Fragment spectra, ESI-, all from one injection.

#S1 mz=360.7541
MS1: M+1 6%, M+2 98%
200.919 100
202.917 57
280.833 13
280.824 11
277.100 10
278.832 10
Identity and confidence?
Likely inorganic or metal-containing ion. RT = 363 s

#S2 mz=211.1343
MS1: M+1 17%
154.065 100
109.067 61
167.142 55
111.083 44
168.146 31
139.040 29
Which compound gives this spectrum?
The ion is C12H19O3-. A better scan would help confirm this. RT = 408 s

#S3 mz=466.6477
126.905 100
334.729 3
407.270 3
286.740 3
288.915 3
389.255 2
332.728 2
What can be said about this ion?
Likely inorganic or metal-containing ion. RT = 415 s

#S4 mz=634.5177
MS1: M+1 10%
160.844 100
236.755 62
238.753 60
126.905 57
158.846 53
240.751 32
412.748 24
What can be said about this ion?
Likely inorganic or metal-containing ion. RT = 481 s

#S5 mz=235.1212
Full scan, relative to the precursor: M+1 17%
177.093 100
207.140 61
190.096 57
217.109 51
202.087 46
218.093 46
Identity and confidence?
Tentative composition C11H15N4O2-. A better scan would help confirm this. RT = 376 s

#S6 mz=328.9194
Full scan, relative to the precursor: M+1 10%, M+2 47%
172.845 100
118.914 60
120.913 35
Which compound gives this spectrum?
Likely inorganic or metal-containing ion. RT = 402 s

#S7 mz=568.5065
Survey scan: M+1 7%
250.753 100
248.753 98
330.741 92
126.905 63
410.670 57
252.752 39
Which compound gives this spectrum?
Likely inorganic or metal-containing ion. RT = 368 s

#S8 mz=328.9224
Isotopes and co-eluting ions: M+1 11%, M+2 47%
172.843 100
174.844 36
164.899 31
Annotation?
Likely inorganic or metal-containing ion. A better scan would help confirm this. RT = 393 s

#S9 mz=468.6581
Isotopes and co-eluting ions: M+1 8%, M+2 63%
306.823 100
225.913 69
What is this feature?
Likely inorganic or metal-containing ion. A better scan would help confirm this. RT = 350 s

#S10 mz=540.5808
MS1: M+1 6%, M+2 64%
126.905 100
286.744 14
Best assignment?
Likely inorganic or metal-containing ion. A better scan would help confirm this. RT = 346 s

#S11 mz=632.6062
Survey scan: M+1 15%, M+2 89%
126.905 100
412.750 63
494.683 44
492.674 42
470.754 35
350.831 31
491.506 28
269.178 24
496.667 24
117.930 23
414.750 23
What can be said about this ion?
Likely inorganic or metal-containing ion. RT = 452 s

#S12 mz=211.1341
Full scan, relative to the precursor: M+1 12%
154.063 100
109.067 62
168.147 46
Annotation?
Likely formula C12H20O3 ([M-H]-, ion C12H19O3-). RT = 407 s

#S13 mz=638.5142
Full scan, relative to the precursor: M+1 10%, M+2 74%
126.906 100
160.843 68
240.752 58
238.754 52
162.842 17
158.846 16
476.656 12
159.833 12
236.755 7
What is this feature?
Likely inorganic or metal-containing ion. RT = 481 s

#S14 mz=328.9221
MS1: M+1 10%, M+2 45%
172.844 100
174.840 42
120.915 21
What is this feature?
Likely inorganic or metal-containing ion. A better scan would help confirm this. RT = 399 s

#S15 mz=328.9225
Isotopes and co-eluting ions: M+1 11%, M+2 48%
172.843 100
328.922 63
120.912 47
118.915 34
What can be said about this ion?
Likely inorganic or metal-containing ion. RT = 398 s

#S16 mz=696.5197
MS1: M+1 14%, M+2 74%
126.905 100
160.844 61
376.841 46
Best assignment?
Likely inorganic or metal-containing ion. A better scan would help confirm this. RT = 453 s

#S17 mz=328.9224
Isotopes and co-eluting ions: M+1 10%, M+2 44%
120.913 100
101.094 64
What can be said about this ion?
Likely inorganic or metal-containing ion. A better scan would help confirm this. RT = 392 s

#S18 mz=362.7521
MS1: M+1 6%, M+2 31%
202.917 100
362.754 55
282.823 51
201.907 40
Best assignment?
Likely inorganic or metal-containing ion. A better scan would help confirm this. RT = 359 s

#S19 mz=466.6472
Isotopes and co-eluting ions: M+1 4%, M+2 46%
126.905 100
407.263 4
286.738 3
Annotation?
Likely inorganic or metal-containing ion. RT = 433 s

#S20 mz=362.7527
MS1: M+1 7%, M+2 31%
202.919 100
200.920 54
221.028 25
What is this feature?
Likely inorganic or metal-containing ion. A better scan would help confirm this. RT = 360 s

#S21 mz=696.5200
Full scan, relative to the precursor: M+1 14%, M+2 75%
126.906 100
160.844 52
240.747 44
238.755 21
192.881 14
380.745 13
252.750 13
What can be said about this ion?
Likely inorganic or metal-containing ion. RT = 452 s

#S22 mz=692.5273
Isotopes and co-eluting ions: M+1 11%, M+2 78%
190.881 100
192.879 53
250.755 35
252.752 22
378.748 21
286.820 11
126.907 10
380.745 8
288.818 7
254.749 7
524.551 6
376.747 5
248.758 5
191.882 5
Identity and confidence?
Likely inorganic or metal-containing ion. RT = 430 s

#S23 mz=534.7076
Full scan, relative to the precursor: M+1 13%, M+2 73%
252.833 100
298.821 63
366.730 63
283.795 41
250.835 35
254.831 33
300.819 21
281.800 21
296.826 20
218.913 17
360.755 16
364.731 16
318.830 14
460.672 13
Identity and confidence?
Likely inorganic or metal-containing ion. RT = 372 s

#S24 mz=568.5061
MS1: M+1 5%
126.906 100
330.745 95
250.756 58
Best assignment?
Likely inorganic or metal-containing ion. A better scan would help confirm this. RT = 370 s

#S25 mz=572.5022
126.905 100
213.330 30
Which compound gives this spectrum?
Likely inorganic or metal-containing ion. A better scan would help confirm this. RT = 365 s

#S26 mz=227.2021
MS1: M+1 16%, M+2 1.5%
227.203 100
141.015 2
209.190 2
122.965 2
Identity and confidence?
The ion is C14H27O2-. A better scan would help confirm this. RT = 481 s

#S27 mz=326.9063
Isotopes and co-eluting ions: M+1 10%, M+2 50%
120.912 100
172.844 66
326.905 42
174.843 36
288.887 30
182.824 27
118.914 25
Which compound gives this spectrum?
Likely inorganic or metal-containing ion. RT = 377 s

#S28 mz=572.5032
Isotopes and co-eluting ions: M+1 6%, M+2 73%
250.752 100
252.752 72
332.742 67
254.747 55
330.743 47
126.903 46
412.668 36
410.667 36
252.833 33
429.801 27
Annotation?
Likely inorganic or metal-containing ion. A better scan would help confirm this. RT = 368 s

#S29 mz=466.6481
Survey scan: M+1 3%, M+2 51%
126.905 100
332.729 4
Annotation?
Likely inorganic or metal-containing ion. RT = 417 s

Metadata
Sample origin: Asparagopsis taxiformis
Mass spectrometer: Bruker timsTOF
Preparation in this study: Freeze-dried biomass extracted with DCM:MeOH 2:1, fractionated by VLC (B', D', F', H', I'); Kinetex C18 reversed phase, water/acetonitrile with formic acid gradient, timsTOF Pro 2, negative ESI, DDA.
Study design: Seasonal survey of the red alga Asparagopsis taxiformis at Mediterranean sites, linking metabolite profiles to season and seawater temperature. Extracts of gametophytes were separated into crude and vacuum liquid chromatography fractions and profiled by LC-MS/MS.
Sampling year: 2022
Material: gametophyte thalli
Time: Fall
Sample metadata: chromatography: Reversed phase; Phenomenex Kinetex C18 (50 x 2.1mm,1.7um)
Study: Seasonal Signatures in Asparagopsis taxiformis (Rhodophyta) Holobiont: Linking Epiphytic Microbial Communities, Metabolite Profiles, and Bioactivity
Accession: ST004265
